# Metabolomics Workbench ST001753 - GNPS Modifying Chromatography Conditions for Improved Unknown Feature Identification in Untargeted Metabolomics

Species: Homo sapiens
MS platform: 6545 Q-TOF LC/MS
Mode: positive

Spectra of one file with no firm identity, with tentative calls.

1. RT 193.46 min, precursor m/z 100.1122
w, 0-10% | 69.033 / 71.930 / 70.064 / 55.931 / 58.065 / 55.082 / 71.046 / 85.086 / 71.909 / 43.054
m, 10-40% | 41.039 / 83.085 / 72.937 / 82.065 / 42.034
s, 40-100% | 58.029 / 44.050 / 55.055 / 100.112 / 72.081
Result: Ion C6H14N+, likely [M+H]+ of C6H13N; structure open.
Peak formulas, by exact mass: 41.039 C3H5+ (loss of C3H9N) | 42.034 C2H4N+ (loss of C4H10) | 44.050 C2H6N+ (loss of C4H8) | 55.055 C4H7+ (loss of C2H7N) | 70.064 C4H8N+ (loss of C2H6) | 72.081 C4H10N+ (loss of C2H4) | 83.085 C6H11+ (loss of NH3) | 100.112 C6H14N+ (precursor)
Candidates for C6H13N [M+H]+, with the chance of each: CC1CCCCN1: 0.13 | Cyclohexylamine, NC1CCCCC1: 0.06 | 2,5-dimethylpyrrolidine, CC1CCC(C)N1: 0.03 | none of these: 0.78

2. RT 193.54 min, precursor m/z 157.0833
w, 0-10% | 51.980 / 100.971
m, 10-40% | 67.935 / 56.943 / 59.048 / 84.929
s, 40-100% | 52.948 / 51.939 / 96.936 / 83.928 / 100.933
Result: Likely inorganic or metal-containing ion.

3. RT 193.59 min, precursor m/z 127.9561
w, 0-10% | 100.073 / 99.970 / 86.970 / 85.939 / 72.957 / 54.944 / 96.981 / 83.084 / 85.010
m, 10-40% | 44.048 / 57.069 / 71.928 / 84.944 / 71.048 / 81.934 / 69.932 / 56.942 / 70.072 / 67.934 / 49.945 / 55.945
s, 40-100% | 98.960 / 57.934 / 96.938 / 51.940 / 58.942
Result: Likely inorganic or metal-containing ion.

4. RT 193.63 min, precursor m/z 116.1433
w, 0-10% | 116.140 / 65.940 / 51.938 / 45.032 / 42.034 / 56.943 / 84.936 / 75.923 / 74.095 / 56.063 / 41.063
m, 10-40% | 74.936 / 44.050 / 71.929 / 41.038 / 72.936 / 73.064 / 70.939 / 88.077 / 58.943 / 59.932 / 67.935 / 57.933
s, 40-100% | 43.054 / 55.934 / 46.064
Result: Ion C7H18N+, likely [M+H]+ of C7H17N; structure open. Some main peaks are unassigned, so the spectrum may be mixed.

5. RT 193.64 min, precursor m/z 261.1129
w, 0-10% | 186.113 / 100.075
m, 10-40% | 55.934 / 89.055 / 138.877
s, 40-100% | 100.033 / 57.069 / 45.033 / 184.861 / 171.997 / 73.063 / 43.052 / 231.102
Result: Losses from the precursor: CH2O to 231.102. Fragments with one fitting formula: 45.033 C2H5O+.

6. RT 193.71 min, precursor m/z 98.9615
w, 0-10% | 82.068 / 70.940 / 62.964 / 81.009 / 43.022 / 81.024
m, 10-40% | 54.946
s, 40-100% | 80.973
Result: Likely inorganic or metal-containing ion.

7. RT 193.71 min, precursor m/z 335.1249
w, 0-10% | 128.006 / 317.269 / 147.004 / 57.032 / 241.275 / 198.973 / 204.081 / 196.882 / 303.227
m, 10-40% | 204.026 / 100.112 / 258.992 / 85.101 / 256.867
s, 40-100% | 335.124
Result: Fragments with one fitting formula: 100.112 C6H14N+, 85.101 C6H13+.

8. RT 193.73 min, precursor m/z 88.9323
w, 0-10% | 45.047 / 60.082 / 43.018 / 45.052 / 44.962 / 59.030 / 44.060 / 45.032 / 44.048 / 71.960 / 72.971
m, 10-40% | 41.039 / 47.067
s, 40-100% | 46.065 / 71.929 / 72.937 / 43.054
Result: Likely iron adduct ion: FeHO2+.

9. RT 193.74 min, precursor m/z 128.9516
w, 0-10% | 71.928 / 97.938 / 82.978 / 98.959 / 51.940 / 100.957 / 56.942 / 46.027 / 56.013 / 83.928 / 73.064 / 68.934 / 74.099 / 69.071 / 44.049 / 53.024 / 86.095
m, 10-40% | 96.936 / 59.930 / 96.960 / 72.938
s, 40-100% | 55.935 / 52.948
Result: Likely inorganic or metal-containing ion.

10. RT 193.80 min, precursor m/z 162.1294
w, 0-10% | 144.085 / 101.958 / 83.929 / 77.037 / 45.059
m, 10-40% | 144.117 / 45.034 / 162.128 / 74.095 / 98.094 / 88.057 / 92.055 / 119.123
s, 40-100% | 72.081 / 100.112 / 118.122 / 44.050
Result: Fragments with one fitting formula: 100.112 C6H14N+, 74.095 C4H12N+, 72.081 C4H10N+, 44.050 C2H6N+.

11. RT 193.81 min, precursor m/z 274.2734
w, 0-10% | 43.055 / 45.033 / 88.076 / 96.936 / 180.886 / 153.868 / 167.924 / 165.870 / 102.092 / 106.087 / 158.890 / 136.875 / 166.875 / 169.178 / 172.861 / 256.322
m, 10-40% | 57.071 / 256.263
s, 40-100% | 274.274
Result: The ion is C16H36NO2+.

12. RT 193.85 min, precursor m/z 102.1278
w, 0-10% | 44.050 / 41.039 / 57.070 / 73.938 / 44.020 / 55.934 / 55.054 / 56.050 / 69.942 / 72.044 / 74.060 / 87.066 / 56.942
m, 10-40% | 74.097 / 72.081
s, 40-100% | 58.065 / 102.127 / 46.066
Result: Likely Triethylamine, CCN(CC)CC (C6H15N, [M+H]+). Likely class: Organonitrogen compounds.
Peak formulas, by exact mass: 41.039 C3H5+ (loss of C3H11N) | 44.050 C2H6N+ (loss of C4H10) | 46.066 C2H8N+ (loss of C4H8) | 57.070 C4H9+ (loss of C2H7N) | 58.065 C3H8N+ (loss of C3H8) | 72.081 C4H10N+ (loss of C2H6) | 74.097 C4H12N+ (loss of C2H4) | 102.127 C6H16N+ (precursor)
Candidates for C6H15N [M+H]+, with the chance of each: Triethylamine, CCN(CC)CC: 0.80 | none of these: 0.20

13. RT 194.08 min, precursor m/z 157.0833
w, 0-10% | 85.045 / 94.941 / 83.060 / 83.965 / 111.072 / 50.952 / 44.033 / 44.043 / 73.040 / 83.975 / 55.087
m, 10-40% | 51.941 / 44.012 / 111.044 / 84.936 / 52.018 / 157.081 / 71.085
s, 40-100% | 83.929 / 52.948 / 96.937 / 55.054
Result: Likely inorganic or metal-containing ion.

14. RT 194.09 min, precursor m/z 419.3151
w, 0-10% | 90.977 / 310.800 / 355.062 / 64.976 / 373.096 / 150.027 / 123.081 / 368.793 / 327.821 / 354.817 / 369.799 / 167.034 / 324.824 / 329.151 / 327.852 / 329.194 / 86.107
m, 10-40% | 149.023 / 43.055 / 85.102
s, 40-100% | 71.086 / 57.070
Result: Tentatively Diisononyl phthalate, CC(C)CCCCCCOC(=O)c1ccccc1C(=O)OCCCCCCC(C)C or a related isomer (C26H42O4, [M+H]+). Likely class: Benzene and substituted derivatives.
Peak formulas, by exact mass: 43.055 C3H7+ | 57.070 C4H9+ | 71.086 C5H11+ | 85.102 C6H13+ | 149.023 C8H5O3+
Candidates for C26H42O4 [M+H]+, with the chance of each: Diisononyl phthalate, CC(C)CCCCCCOC(=O)c1ccccc1C(=O)OCCCCCCC(C)C: 0.68 | Bis(3,5,5-trimethylhexyl) phthalate, CC(CCOC(=O)c1ccccc1C(=O)OCCC(C)CC(C)(C)C)CC(C)(C)C: 0.08 | none of these: 0.24

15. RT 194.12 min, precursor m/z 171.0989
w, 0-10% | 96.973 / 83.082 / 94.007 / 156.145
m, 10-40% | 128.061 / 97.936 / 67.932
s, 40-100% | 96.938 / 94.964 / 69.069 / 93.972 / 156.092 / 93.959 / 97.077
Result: Fragments with one fitting formula: 69.069 C5H9+.

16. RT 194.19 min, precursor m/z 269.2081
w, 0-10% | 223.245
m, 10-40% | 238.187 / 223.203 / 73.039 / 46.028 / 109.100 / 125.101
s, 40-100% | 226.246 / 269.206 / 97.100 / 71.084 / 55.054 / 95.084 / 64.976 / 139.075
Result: Losses from the precursor: CH2O2 to 223.203. Fragments with one fitting formula: 109.100 C8H13+, 55.054 C4H7+.

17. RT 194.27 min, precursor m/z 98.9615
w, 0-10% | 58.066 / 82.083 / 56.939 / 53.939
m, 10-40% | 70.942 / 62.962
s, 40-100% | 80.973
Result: Likely inorganic or metal-containing ion.

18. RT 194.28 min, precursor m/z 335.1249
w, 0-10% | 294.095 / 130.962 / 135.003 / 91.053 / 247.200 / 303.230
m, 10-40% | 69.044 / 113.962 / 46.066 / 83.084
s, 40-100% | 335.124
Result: Fragments with one fitting formula: 69.044 C3H5N2+, 46.066 C2H8N+.

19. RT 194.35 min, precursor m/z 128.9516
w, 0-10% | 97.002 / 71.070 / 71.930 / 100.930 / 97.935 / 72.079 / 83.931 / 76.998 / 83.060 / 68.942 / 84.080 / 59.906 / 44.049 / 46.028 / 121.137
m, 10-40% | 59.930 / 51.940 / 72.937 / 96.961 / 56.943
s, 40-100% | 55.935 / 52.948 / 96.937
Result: Likely inorganic or metal-containing ion.
